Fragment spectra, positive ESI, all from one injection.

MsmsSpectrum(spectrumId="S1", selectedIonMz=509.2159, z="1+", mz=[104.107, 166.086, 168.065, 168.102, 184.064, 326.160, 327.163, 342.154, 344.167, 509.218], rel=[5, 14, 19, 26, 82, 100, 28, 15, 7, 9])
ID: Candidate ion formulas, none certain: C21H37N2O10S+, score 0.16. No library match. tR 1.9 min.

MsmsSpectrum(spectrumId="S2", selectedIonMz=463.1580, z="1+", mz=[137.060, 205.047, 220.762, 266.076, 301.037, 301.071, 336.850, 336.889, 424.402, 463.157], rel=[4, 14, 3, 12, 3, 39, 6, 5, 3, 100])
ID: Ion formula C21H28NaO10+; adduct and structure open. This scan alone may not settle the call. tR 3.8 min.

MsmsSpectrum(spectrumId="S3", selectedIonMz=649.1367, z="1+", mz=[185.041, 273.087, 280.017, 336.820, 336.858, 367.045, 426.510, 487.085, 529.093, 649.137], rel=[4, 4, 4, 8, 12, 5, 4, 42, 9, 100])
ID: [M+Na]+ of C27H30O17; a weak lead is Quercetin-3,4'-O-di-beta-glucoside, O=c1c(OC2OC(CO)C(O)C(O)C2O)c(-c2ccc(OC3OC(CO)C(O)C(O)C3O)c(O)c2)oc2cc(O)cc(O)c12 or something close to it. tR 3.2 min.
Possible structures for C27H30O17 [M+Na]+ (probability): Quercetin-3,4'-O-di-beta-glucoside, O=c1c(OC2OC(CO)C(O)C(O)C2O)c(-c2ccc(OC3OC(CO)C(O)C(O)C3O)c(O)c2)oc2cc(O)cc(O)c12 (12%); Quercetin 7,4'-diglucoside, O=c1c(O)c(-c2ccc(OC3OC(CO)C(O)C(O)C3O)c(O)c2)oc2cc(OC3OC(CO)C(O)C(O)C3O)cc(O)c12 (6%); q-Gal-glu, O=c1c(OC2OC(CO)C(O)C(O)C2O)c(-c2ccc(O)c(O)c2)oc2cc(OC3OC(CO)C(O)C(O)C3O)cc(O)c12 (6%); O=c1c(OC2OC(CO)C(O)C(O)C2O)c(-c2ccc(O)c(OC3OC(CO)C(O)C(O)C3O)c2)oc2cc(O)cc(O)c12 (3%); other (73%)
Annotated peaks: 649.137 C27H30NaO17+ precursor; 529.093 C23H22NaO13+; 487.085 C21H20NaO12+; 185.041 C6H10NaO5+

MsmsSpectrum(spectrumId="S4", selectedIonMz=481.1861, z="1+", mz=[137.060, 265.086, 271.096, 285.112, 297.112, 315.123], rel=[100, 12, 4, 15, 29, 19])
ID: Best ion formula, uncertain: C27H29O8+. tR 4.2 min.
Annotated peaks: 315.123 C18H19O5+; 297.112 C18H17O4+; 285.112 C17H17O4+; 271.096 C16H15O4+; 265.086 C17H13O3+; 137.060 C8H9O2+

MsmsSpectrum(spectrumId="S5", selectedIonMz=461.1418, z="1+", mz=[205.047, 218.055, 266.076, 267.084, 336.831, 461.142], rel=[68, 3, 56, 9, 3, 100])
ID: C21H26NaO10+; most likely C21H26O10 as [M+Na]+. No structure assigned. tR 4.1 min.
Possible structures for C21H26O10 [M+Na]+ (probability): COc1cc(C(=O)C(CO)Oc2c(OC)cc(C(O)C(O)CO)cc2OC)ccc1O (in silico) (23%); other (77%)
Annotated peaks: 461.142 C21H26NaO10+ precursor; 267.084 C11H16NaO6+; 266.076 C11H15NaO6+•; 205.047 C9H10NaO4+

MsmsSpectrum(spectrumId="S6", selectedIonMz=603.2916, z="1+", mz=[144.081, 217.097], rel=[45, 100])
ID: Best ion formula, uncertain: C29H45O13+. The selected precursor is its M+2 isotope peak. tR 3.9 min.

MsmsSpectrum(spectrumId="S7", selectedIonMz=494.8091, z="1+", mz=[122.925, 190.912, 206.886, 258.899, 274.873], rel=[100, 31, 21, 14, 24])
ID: Reads as inorganic or metal-containing ion. tR 1.8 min.

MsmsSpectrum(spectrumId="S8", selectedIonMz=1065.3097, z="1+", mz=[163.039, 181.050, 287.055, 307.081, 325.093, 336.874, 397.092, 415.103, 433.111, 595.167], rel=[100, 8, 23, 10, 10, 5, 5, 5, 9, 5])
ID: [M+H]+ of C48H56O27; a weak lead is CC1OC(Oc2c(-c3ccc(O)cc3)oc3cc(OC4OC(CO)C(O)C(O)C4O)cc(O)c3c2=O)C(OC2OC(CO)C(O)C(O)C2O)C(OC2OC(COC(=O)C=Cc3ccc(O)cc3)C(O)C(O)C2O)C1O or something close to it. Likely class: Flavonoids. tR 4.0 min.
Annotated peaks: 595.167 C27H31O15+; 433.111 C21H21O10+; 415.103 C21H19O9+; 397.092 C21H17O8+; 325.093 C15H17O8+; 307.081 C15H15O7+; 287.055 C15H11O6+; 181.050 C9H9O4+; 163.039 C9H7O3+

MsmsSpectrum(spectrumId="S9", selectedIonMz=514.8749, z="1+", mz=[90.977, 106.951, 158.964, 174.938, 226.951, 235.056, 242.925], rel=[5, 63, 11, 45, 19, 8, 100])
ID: Reads as inorganic or metal-containing ion. tR 1.8 min.

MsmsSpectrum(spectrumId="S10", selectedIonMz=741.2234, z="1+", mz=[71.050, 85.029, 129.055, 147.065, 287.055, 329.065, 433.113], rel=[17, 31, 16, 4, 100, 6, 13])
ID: [M+H]+ of C33H40O19; a weak lead is CC1OC(Oc2c(-c3ccc(O)cc3)oc3cc(OC4OC(CO)C(O)C(O)C4OC4OC(C)C(O)C(O)C4O)cc(O)c3c2=O)C(O)C(O)C1O or something close to it. Likely class: Flavonoids. tR 4.3 min.
Possible structures for C33H40O19 [M+H]+ (probability): Kaempferol-3-Glucoside-2''-Rhamnoside-7-Rhamnoside, CC1OC(Oc2cc(O)c3c(=O)c(OC4OC(CO)C(O)C(O)C4OC4OC(C)C(O)C(O)C4O)c(-c4ccc(O)cc4)oc3c2)C(O)C(O)C1O (16%); CC1OC(Oc2cc(O)c3c(=O)c(OC4OC(C)C(O)C(O)C4OC4OC(CO)C(O)C(O)C4O)c(-c4ccc(O)cc4)oc3c2)C(O)C(O)C1O (10%); CC1OC(Oc2c(-c3ccc(O)cc3)oc3cc(OC4OC(CO)C(O)C(O)C4OC4OC(C)C(O)C(O)C4O)cc(O)c3c2=O)C(O)C(O)C1O (9%); CC1OC(Oc2cc(O)c3c(=O)c(OC4OC(C)C(OC5OC(CO)C(O)C(O)C5O)C(O)C4O)c(-c4ccc(O)cc4)oc3c2)C(O)C(O)C1O (8%); other (57%)
Annotated peaks: 433.113 C21H21O10+; 329.065 C17H13O7+; 287.055 C15H11O6+; 147.065 C6H11O4+; 129.055 C6H9O3+; 85.029 C4H5O2+; 71.050 C4H7O+

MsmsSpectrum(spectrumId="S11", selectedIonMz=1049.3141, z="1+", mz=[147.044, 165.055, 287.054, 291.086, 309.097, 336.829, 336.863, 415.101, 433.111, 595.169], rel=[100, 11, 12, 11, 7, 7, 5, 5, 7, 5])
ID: C48H57O26+; most likely C48H56O26 as [M+H]+. No structure assigned. Likely class: Flavonoids. tR 4.2 min.
Annotated peaks: 595.169 C27H31O15+; 415.101 C21H19O9+; 309.097 C15H17O7+; 291.086 C15H15O6+; 287.054 C15H11O6+; 165.055 C9H9O3+; 147.044 C9H7O2+

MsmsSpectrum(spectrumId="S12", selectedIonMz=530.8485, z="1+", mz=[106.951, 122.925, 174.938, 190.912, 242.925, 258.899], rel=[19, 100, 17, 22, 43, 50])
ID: Reads as inorganic or metal-containing ion. tR 1.8 min.

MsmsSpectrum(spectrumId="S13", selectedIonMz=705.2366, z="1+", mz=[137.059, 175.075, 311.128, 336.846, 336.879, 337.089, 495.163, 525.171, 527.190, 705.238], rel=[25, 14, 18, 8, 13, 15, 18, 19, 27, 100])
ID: [M+Na]+ of C32H42O16; a weak lead is COc1cc(C2Oc3c(OC)cc(C=CCOC4OC(CO)C(O)C(O)C4O)cc3C2CO)ccc1OC1OC(CO)C(O)C(O)C1O or something close to it. Likely class: 2-arylbenzofuran flavonoids. tR 3.9 min.
Possible structures for C32H42O16 [M+Na]+ (probability): COc1cc(C2Oc3c(OC)cc(C=CCOC4OC(CO)C(O)C(O)C4O)cc3C2CO)ccc1OC1OC(CO)C(O)C(O)C1O (17%); COc1ccc(C2Oc3c(OC)cc(C=CCOC4OC(CO)C(O)C(O)C4O)cc3C2CO)cc1OC1OC(CO)C(O)C(O)C1O (5%); COc1cc(C2Oc3c(OC)cc(C=CCOC4OC(CO)C(O)C(O)C4O)cc3C2COC2OC(CO)C(O)C(O)C2O)ccc1O (in silico) (3%); other (75%)
Annotated peaks: 705.238 C32H42NaO16+ precursor; 525.171 C26H30NaO10+; 495.163 C25H28NaO9+; 337.089 C14H18NaO8+; 311.128 C19H19O4+; 175.075 C11H11O2+; 137.059 C8H9O2+

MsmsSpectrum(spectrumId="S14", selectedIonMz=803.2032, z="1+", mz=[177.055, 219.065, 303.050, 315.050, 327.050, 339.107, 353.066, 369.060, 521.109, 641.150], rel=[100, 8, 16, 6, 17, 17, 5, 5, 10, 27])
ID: C37H39O20+; most likely C37H38O20 as [M+H]+. No structure assigned. Likely class: Flavonoids. tR 4.1 min.
Possible structures for C37H38O20 [M+H]+ (probability): COc1cc(C=CC(=O)OCC2OC(OC3C(Oc4c(-c5ccc(O)c(O)c5)oc5cc(O)cc(O)c5c4=O)OC(CO)C(O)C3O)C(O)C(O)C2O)ccc1O (18%); COc1cc(C=CC(=O)OCC2OC(Oc3c(-c4ccc(O)c(O)c4)oc4cc(O)cc(O)c4c3=O)C(OC3OC(CO)C(O)C(O)C3O)C(O)C2O)ccc1O (14%); COc1cc(C=CC(=O)OC2C(Oc3c(-c4ccc(O)c(O)c4)oc4cc(OC5OC(CO)C(O)C(O)C5O)cc(O)c4c3=O)OC(CO)C(O)C2O)ccc1O (4%); other (64%)
Annotated peaks: 641.150 C31H29O15+; 521.109 C27H21O11+; 369.060 C19H13O8+; 353.066 C19H13O7+; 339.107 C16H19O8+; 327.050 C17H11O7+; 315.050 C16H11O7+; 303.050 C15H11O7+; 219.065 C12H11O4+; 177.055 C10H9O3+

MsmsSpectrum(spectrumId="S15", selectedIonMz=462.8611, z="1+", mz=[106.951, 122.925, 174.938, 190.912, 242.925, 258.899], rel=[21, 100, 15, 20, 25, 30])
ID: Reads as inorganic or metal-containing ion. tR 1.8 min.

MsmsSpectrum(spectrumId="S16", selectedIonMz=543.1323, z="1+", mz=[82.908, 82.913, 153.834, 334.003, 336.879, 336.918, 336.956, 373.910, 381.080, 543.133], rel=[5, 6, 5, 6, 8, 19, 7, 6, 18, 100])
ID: Ion formula C21H28NaO15+; adduct and structure open. This scan alone may not settle the call. tR 1.8 min.

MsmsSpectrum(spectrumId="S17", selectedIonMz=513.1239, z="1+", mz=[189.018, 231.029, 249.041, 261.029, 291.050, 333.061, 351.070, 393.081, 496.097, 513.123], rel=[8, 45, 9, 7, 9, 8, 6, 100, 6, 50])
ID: Candidate ion formulas, none certain: C16H26N4O13P+, score 0.24; C27H21N4O5S+, score 0.09. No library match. tR 1.8 min.

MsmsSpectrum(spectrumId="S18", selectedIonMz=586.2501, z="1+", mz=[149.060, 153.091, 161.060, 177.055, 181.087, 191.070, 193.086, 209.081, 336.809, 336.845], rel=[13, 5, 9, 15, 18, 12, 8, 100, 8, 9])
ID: [M+NH4]+ of C27H36O13; a weak lead is Citrusin B, COc1cc(C(O)C(CO)Oc2c(OC)cc(C=CCO)cc2OC)ccc1OC1OC(CO)C(O)C(O)C1O or something close to it. tR 4.2 min.
Possible structures for C27H36O13 [M+NH4]+ (probability): Citrusin B, COc1cc(C(O)C(CO)Oc2c(OC)cc(C=CCO)cc2OC)ccc1OC1OC(CO)C(O)C(O)C1O (30%); Guaiacylglycerol beta-sinapyl ether 7-O-glucoside, COc1cc(C(OC2OC(CO)C(O)C(O)C2O)C(CO)Oc2c(OC)cc(C=CCO)cc2OC)ccc1O (11%); COc1cc(C(O)C(CO)Oc2c(OC)cc(C=CCOC3OC(CO)C(O)C(O)C3O)cc2OC)ccc1O (3%); other (56%)
Annotated peaks: 209.081 C11H13O4+; 193.086 C11H13O3+; 191.070 C11H11O3+; 181.087 C10H13O3+; 177.055 C10H9O3+; 161.060 C10H9O2+; 153.091 C9H13O2+; 149.060 C9H9O2+

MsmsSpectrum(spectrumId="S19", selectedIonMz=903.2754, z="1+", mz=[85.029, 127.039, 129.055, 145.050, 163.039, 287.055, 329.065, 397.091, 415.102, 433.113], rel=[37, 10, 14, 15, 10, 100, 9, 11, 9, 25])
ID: [M+H]+ of C39H50O24; a weak lead is CC1OC(OCC2OC(OC3C(Oc4c(-c5ccc(O)cc5)oc5cc(OC6OC(C)C(O)C(O)C6O)cc(O)c5c4=O)OC(CO)C(O)C3O)C(O)C(O)C2O)C(O)C(O)C1O or something close to it. Likely class: Flavonoids. tR 4.2 min.
Possible structures for C39H50O24 [M+H]+ (probability): CC1OC(Oc2c(-c3ccc(O)cc3)oc3cc(OC4OC(C)C(O)C(O)C4OC4OC(CO)C(O)C(O)C4OC4OC(CO)C(O)C(O)C4O)cc(O)c3c2=O)C(O)C(O)C1O (13%); CC1OC(OCC2OC(OC3C(Oc4c(-c5ccc(O)cc5)oc5cc(OC6OC(C)C(O)C(O)C6O)cc(O)c5c4=O)OC(CO)C(O)C3O)C(O)C(O)C2O)C(O)C(O)C1O (8%); CC1OC(OC2C(O)C(C)OC(Oc3cc(O)c4c(=O)c(OC5OC(COC6OC(CO)C(O)C(O)C6O)C(O)C(O)C5O)c(-c5ccc(O)cc5)oc4c3)C2O)C(O)C(O)C1O (7%); CC1OC(Oc2cc(O)c3c(=O)c(OC4OC(C)C(OC5OC(CO)C(O)C(O)C5O)C(O)C4O)c(-c4ccc(O)cc4)oc3c2)C(O)C(O)C1OC1OC(CO)C(O)C(O)C1O (4%); other (68%)
Annotated peaks: 433.113 C21H21O10+; 415.102 C21H19O9+; 397.091 C21H17O8+; 329.065 C17H13O7+; 287.055 C15H11O6+; 163.039 C9H7O3+; 145.050 C6H9O4+; 129.055 C6H9O3+; 127.039 C6H7O3+; 85.029 C4H5O2+

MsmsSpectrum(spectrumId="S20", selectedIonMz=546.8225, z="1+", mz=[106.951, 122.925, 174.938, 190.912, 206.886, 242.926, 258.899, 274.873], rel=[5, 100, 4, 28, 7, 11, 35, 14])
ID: Reads as inorganic or metal-containing ion. tR 1.8 min.

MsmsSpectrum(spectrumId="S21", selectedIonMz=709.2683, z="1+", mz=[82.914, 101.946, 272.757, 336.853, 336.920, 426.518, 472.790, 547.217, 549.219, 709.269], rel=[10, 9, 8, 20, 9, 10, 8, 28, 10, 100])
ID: [M+Na]+ of C32H46O16; probably Secoisolariciresinol diglucoside, COc1cc(CC(COC2OC(CO)C(O)C(O)C2O)C(COC2OC(CO)C(O)C(O)C2O)Cc2ccc(O)c(OC)c2)ccc1O or a near isomer. tR 3.6 min.

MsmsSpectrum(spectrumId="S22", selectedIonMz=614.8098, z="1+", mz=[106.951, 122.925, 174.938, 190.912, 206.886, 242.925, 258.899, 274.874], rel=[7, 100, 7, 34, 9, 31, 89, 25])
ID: Reads as inorganic or metal-containing ion. tR 1.8 min.

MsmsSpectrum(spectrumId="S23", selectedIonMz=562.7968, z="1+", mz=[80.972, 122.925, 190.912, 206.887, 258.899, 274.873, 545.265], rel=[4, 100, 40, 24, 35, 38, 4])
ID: Reads as inorganic or metal-containing ion. tR 1.8 min.

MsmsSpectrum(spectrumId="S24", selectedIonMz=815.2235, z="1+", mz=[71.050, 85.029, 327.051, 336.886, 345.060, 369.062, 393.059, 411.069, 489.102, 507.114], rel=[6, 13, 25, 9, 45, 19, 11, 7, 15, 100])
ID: C35H43O22+; most likely C35H42O22 as [M+H]+. No structure assigned. Likely class: Flavonoids. tR 3.8 min.
Annotated peaks: 507.114 C23H23O13+; 489.102 C23H21O12+; 393.059 C21H13O8+; 369.062 C19H13O8+; 345.060 C17H13O8+; 327.051 C17H11O7+; 85.029 C4H5O2+; 71.050 C4H7O+

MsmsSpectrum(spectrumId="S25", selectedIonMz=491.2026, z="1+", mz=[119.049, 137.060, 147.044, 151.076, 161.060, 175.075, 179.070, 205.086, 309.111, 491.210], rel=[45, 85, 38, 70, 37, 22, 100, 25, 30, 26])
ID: Candidate ion formulas, none certain: C24H31N2O9+, score 0.34. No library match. tR 4.0 min.

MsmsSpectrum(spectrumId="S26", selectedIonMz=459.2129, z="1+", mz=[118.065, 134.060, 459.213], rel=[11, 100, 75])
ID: Best ion formula, uncertain: C24H31N2O7+. This scan alone may not settle the call. tR 3.8 min.
Annotated peaks: 459.213 C24H31N2O7+ precursor; 134.060 C8H8NO+; 118.065 C8H8N+

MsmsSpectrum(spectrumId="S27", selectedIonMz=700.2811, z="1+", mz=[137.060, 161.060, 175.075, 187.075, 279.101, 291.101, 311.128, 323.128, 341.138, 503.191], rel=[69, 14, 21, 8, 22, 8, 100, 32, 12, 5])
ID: [M+NH4]+ of C32H42O16; a weak lead is COc1cc(C2Oc3c(OC)cc(C=CCOC4OC(CO)C(O)C(O)C4O)cc3C2CO)ccc1OC1OC(CO)C(O)C(O)C1O or something close to it. Likely class: 2-arylbenzofuran flavonoids. tR 3.9 min.
Annotated peaks: 503.191 C26H31O10+; 341.138 C20H21O5+; 323.128 C20H19O4+; 311.128 C19H19O4+; 291.101 C19H15O3+; 279.101 C18H15O3+; 187.075 C12H11O2+; 175.075 C11H11O2+; 161.060 C10H9O2+; 137.060 C8H9O2+

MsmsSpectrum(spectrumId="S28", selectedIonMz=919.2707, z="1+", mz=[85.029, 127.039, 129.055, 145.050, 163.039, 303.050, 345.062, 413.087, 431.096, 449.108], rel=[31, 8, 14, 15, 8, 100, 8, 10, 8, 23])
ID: [M+H]+ of C39H50O25; a weak lead is CC1OC(OCC2OC(OC3C(Oc4c(-c5ccc(O)c(O)c5)oc5cc(OC6OC(C)C(O)C(O)C6O)cc(O)c5c4=O)OC(CO)C(O)C3O)C(O)C(O)C2O)C(O)C(O)C1O or something close to it. Likely class: Flavonoids. tR 4.0 min.
Possible structures for C39H50O25 [M+H]+ (probability): CC1OC(OCC2OC(OC3C(Oc4c(-c5ccc(O)c(O)c5)oc5cc(OC6OC(C)C(O)C(O)C6O)cc(O)c5c4=O)OC(CO)C(O)C3O)C(O)C(O)C2O)C(O)C(O)C1O (14%); CC1OC(OCC2OC(Oc3c(-c4ccc(O)c(O)c4)oc4cc(OC5OC(C)C(O)C(O)C5O)cc(O)c4c3=O)C(OC3OC(CO)C(O)C(O)C3O)C(O)C2O)C(O)C(O)C1O (5%); Quercetin 3-(glucosyl-(1->4)-rhamnoside) 7-rutinoside, CC1OC(OCC2OC(Oc3cc(O)c4c(=O)c(OC5OC(C)C(OC6OC(CO)C(O)C(O)C6O)C(O)C5O)c(-c5ccc(O)c(O)c5)oc4c3)C(O)C(O)C2O)C(O)C(O)C1O (5%); CC1OC(Oc2cc(O)c3c(=O)c(OC4OC(COC5OC(C)C(O)C(OC6OC(CO)C(O)C(O)C6O)C5O)C(O)C(O)C4O)c(-c4ccc(O)c(O)c4)oc3c2)C(O)C(O)C1O (in silico) (5%); CC1OC(Oc2cc(O)c3c(=O)c(OC4OC(COC5OC(CO)C(O)C(O)C5O)C(O)C(O)C4OC4OC(C)C(O)C(O)C4O)c(-c4ccc(O)c(O)c4)oc3c2)C(O)C(O)C1O (in silico) (5%); other (66%)
Annotated peaks: 449.108 C21H21O11+; 431.096 C21H19O10+; 413.087 C21H17O9+; 345.062 C17H13O8+; 303.050 C15H11O7+; 163.039 C9H7O3+; 145.050 C6H9O4+; 129.055 C6H9O3+; 127.039 C6H7O3+; 85.029 C4H5O2+

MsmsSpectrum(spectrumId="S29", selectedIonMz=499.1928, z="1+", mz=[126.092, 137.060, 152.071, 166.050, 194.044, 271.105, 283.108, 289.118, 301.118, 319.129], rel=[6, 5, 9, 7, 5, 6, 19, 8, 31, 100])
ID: C22H31N2O11+; most likely C22H30N2O11 as [M+H]+. No structure assigned. tR 3.9 min.
Annotated peaks: 319.129 C16H19N2O5+; 301.118 C16H17N2O4+; 289.118 C15H17N2O4+; 194.044 C9H8NO4+; 166.050 C8H8NO3+; 152.071 C8H10NO2+; 137.060 C8H9O2+; 126.092 C7H12NO+

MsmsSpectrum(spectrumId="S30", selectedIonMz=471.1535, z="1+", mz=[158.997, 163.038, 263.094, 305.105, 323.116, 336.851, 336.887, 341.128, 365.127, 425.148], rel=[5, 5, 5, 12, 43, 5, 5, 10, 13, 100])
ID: Neutral losses: CH2O2 to 425.148. Candidate ion formulas, none certain: C18H31O12S+, score 0.42; C19H27N4O8S+, score 0.10. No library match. tR 3.9 min.

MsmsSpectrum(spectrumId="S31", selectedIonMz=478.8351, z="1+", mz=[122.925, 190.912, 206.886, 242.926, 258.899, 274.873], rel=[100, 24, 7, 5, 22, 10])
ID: Reads as inorganic or metal-containing ion. tR 1.8 min.

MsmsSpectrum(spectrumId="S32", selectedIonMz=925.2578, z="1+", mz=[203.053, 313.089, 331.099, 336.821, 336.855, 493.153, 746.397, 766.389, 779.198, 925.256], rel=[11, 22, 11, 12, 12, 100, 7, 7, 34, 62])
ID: [M+Na]+ of C39H50O24; a weak lead is CC1OC(OCC2OC(OC3C(Oc4c(-c5ccc(O)cc5)oc5cc(OC6OC(C)C(O)C(O)C6O)cc(O)c5c4=O)OC(CO)C(O)C3O)C(O)C(O)C2O)C(O)C(O)C1O or something close to it. Likely class: Flavonoids. tR 4.2 min.
Annotated peaks: 925.256 C39H50NaO24+ precursor; 779.198 C33H40NaO20+; 493.153 C18H30NaO14+; 331.099 C12H20NaO9+; 313.089 C12H18NaO8+; 203.053 C6H12NaO6+

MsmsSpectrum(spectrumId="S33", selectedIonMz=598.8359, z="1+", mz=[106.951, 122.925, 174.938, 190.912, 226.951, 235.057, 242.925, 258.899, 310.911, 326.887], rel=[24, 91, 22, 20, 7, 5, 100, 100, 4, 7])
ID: Reads as inorganic or metal-containing ion. tR 1.8 min.

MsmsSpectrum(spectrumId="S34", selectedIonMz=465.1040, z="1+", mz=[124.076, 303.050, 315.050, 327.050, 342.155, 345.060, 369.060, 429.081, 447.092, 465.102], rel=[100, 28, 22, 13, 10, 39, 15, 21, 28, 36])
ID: Ion formula C21H21O12+; adduct and structure open. Likely class: Flavonoids. tR 1.9 min.
Annotated peaks: 465.102 C21H21O12+ precursor; 447.092 C21H19O11+ loss of H2O; 429.081 C21H17O10+ loss of 2 H2O; 369.060 C19H13O8+ loss of C2H8O4; 345.060 C17H13O8+; 327.050 C17H11O7+; 315.050 C16H11O7+; 303.050 C15H11O7+

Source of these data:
Sample origin: Crotalaria sagittalis
MS platform: Orbitrap Fusion
Study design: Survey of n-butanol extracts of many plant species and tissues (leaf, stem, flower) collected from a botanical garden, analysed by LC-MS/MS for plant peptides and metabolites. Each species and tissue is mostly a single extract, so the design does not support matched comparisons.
Setting: botanical garden, adult live plants
Study: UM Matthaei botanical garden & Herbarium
Keywords: Plant peptides
Accession: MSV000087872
